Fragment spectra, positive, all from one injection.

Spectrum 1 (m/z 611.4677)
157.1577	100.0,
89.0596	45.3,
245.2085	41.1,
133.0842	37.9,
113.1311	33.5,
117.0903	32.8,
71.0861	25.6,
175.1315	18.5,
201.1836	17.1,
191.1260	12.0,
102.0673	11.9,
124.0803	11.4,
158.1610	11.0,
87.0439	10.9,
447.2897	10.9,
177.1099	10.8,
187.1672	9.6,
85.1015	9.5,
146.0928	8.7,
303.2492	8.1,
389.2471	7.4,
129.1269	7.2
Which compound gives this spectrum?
Fragments with one fitting formula: 89.0596 C4H9O2+, 87.0439 C4H7O2+, 85.1015 C6H13+, 71.0861 C5H11+. Often a marker: 89.0596 (polyethylene glycol unit); isomers are possible. Formula: undetermined. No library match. Elutes at 8.1 min.

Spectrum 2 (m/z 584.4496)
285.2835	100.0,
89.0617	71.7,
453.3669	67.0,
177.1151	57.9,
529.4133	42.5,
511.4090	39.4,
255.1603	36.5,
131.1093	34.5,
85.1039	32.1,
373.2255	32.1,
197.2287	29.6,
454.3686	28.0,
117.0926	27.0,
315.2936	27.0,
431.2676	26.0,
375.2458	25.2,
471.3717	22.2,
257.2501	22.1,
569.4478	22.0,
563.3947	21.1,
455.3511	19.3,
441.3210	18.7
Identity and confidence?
Formula: undetermined. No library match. Elutes at 11.3 min.

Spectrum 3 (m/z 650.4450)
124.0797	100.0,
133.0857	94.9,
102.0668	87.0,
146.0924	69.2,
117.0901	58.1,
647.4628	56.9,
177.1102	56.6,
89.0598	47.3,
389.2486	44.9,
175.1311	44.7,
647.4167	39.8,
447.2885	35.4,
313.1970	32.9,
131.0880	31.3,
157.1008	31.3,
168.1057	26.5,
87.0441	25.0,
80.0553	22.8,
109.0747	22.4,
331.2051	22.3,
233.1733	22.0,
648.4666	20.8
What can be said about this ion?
Fragments with one fitting formula: 157.1008 C12H13+, 146.0924 C5H12N3O2+, 89.0598 C4H9O2+, 87.0441 C4H7O2+. Often a marker: 89.0598 (polyethylene glycol unit); isomers are possible. Formula: undetermined. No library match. Elutes at 7.6 min.

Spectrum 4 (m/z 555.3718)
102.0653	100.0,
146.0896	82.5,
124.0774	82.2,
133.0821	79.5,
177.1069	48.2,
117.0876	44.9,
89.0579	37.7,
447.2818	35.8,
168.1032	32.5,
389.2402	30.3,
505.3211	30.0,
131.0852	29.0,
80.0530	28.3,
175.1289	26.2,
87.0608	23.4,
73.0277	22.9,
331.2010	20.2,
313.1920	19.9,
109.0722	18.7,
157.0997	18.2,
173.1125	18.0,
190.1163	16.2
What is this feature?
Fragments with one fitting formula: 131.0852 C10H11+, 102.0653 C3H8N3O+, 73.0277 C3H5O2+. Formula: undetermined. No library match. Elutes at 7.4 min.

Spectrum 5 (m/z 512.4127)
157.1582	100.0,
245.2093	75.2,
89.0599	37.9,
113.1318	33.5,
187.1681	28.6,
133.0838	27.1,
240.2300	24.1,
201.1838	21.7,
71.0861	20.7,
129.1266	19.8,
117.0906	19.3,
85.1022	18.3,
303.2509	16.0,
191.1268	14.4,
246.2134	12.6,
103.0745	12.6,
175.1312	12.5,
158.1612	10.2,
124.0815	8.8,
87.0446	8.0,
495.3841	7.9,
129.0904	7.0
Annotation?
Fragments with one fitting formula: 113.1318 C8H17+, 89.0599 C4H9O2+, 87.0446 C4H7O2+, 85.1022 C6H13+, 71.0861 C5H11+. Often a marker: 89.0599 (polyethylene glycol unit); isomers are possible. Formula: undetermined. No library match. Elutes at 7.5 min.

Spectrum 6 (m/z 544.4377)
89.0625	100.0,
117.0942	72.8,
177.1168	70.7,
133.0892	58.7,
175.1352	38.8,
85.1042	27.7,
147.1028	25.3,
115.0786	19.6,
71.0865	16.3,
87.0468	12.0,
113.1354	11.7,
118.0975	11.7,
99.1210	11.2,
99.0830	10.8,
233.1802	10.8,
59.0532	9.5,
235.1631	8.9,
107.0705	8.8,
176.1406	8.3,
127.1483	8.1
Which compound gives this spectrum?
Fragments with one fitting formula: 127.1483 C9H19+, 107.0705 C4H11O3+, 71.0865 C5H11+. Formula: undetermined. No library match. Elutes at 11.2 min.

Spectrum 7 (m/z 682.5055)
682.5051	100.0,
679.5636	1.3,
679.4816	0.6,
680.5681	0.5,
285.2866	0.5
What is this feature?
Likely inorganic or metal-containing ion. (p = 0.80). Elutes at 12.1 min.

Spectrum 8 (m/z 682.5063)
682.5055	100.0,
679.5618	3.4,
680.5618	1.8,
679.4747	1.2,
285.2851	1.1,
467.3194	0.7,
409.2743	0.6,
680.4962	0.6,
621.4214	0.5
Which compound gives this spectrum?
Likely inorganic or metal-containing ion. (p = 0.80). Elutes at 12.0 min.

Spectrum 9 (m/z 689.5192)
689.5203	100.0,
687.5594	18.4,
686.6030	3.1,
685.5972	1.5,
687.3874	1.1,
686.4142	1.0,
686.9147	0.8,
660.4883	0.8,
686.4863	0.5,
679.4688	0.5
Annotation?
Likely inorganic or metal-containing ion. (p = 0.80). Elutes at 12.5 min.

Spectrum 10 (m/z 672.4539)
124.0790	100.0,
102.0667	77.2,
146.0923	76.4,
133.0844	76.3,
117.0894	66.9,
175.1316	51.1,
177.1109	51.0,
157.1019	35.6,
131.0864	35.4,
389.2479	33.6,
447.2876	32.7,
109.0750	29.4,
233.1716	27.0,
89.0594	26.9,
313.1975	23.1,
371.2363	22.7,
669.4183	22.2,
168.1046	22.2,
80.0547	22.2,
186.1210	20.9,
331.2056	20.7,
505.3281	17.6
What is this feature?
Best ion formula, uncertain: C32H66NO13+. The call may need more than this one scan. Elutes at 7.5 min.

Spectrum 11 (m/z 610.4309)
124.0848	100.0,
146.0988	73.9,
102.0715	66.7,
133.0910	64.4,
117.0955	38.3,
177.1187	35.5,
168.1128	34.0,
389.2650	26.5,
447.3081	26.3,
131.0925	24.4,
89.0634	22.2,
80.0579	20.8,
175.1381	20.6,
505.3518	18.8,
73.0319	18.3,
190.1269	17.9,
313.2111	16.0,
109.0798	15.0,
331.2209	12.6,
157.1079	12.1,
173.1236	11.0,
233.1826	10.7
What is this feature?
Fragments with one fitting formula: 168.1128 C8H14N3O+, 157.1079 C6H13N4O+. Formula: undetermined. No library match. Elutes at 7.3 min.

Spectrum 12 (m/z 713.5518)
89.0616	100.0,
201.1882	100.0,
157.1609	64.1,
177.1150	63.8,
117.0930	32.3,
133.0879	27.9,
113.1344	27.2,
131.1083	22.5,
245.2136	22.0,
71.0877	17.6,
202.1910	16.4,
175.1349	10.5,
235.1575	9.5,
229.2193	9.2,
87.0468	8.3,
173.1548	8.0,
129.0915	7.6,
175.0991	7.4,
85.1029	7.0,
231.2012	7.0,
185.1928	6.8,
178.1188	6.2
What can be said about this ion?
Fragments with one fitting formula: 173.1548 C10H21O2+, 129.0915 C7H13O2+. Formula: undetermined. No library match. Elutes at 8.3 min.

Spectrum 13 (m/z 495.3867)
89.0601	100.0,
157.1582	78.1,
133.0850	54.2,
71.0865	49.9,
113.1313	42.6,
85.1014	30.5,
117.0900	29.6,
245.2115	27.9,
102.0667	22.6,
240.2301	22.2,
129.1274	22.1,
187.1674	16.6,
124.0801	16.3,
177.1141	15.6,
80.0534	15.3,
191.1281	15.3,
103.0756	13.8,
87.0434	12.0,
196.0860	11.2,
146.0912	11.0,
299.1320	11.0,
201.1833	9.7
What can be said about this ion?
Best ion formula, uncertain: C26H55O8+. Class: Organooxygen compounds. (p = 0.59). Elutes at 7.6 min.
Fragment ions: 71.0865: C5H11+ | 85.1014: C6H13+ | 87.0434: C4H7O2+ | 89.0601: C4H9O2+ | 103.0756: C5H11O2+ | 129.1274: C8H17O+ | 157.1582: C10H21O+ | 191.1281: C9H19O4+ | 245.2115: C14H29O3+

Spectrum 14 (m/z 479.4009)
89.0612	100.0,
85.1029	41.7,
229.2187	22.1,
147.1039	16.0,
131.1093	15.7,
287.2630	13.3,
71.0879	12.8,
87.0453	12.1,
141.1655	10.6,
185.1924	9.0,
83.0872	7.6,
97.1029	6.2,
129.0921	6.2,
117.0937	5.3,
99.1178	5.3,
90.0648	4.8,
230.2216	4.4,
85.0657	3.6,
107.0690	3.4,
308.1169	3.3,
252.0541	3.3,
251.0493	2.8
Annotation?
Fragments with one fitting formula: 129.0921 C7H13O2+, 99.1178 C7H15+. Formula: undetermined. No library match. Elutes at 8.4 min.

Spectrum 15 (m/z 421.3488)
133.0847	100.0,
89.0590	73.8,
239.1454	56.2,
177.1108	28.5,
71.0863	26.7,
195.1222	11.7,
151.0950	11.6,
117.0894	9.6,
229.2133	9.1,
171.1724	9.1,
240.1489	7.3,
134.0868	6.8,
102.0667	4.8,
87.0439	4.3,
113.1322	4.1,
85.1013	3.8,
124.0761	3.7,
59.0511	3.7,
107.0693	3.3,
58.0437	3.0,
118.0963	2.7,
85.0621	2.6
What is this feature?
Fragments with one fitting formula: 89.0590 C4H9O2+, 71.0863 C5H11+. Often a marker: 89.0590 (polyethylene glycol unit); isomers are possible. Formula: undetermined. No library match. Elutes at 8.1 min.

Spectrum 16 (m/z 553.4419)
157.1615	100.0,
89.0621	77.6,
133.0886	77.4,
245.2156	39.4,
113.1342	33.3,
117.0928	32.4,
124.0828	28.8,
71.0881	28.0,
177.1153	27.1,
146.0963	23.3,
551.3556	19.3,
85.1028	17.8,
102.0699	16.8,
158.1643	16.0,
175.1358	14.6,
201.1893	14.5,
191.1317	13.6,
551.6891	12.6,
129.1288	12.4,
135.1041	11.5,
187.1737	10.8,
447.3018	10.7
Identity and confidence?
Best ion formula, uncertain: C28H61N2O8+. This ion alone may not settle the call. Much of the strong signal is not assigned to this ion. Elutes at 7.8 min.

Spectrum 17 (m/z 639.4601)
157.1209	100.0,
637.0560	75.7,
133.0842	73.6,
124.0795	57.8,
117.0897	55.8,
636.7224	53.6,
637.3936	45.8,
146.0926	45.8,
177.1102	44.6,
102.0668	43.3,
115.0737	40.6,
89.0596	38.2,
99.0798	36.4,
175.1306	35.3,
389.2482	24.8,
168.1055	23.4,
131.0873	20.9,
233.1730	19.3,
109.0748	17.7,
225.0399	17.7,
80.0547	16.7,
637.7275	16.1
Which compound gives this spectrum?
Fragments with one fitting formula: 89.0596 C4H9O2+. Often a marker: 89.0596 (polyethylene glycol unit); isomers are possible. Formula: undetermined. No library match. Elutes at 7.5 min.

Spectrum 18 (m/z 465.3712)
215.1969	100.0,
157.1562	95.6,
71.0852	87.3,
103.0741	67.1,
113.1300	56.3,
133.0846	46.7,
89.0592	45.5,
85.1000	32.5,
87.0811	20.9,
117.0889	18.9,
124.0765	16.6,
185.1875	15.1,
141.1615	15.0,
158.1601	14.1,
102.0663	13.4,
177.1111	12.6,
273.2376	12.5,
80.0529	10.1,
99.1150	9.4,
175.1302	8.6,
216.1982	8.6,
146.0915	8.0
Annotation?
Fragments with one fitting formula: 124.0765 C7H10NO+, 89.0592 C4H9O2+, 87.0811 C5H11O+, 71.0852 C5H11+. Often a marker: 89.0592 (polyethylene glycol unit); isomers are possible. Formula: undetermined. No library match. Elutes at 8.0 min.

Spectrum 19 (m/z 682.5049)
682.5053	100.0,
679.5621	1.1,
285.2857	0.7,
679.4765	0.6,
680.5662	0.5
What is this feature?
Likely inorganic or metal-containing ion. (p = 0.80). Elutes at 12.1 min.

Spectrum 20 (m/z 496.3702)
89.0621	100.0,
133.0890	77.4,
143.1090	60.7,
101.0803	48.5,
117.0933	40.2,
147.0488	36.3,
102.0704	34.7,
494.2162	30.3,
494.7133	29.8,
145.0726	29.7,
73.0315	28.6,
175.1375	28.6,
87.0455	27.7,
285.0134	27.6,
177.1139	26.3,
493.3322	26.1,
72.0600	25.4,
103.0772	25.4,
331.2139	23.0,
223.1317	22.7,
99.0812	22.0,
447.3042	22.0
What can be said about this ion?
Fragments with one fitting formula: 99.0812 C6H11O+. Formula: undetermined. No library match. Elutes at 7.9 min.

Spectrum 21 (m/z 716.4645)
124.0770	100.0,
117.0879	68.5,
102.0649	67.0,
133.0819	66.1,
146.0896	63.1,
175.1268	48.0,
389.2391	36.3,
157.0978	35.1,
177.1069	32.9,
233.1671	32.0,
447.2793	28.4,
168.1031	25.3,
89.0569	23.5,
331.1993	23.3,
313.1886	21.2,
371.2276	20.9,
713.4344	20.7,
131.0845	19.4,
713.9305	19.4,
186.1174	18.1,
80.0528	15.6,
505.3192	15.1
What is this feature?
Fragments with one fitting formula: 168.1031 C9H14NO2+. Formula: undetermined. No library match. Elutes at 7.5 min.

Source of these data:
Source given for the study: food metagenome
MS platform: maXis
Preparation in this study: Standard ethanol extraction of liquid foods; C18 reversed-phase UHPLC on a Bruker maXis Impact, positive polarity data-dependent MS/MS.
Sample: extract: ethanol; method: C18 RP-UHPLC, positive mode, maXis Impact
Study: GFOP - Food - Plate8 normalLQ
Keywords: Global FoodOmics, GFOP, food, beverage, liquid, metabolome
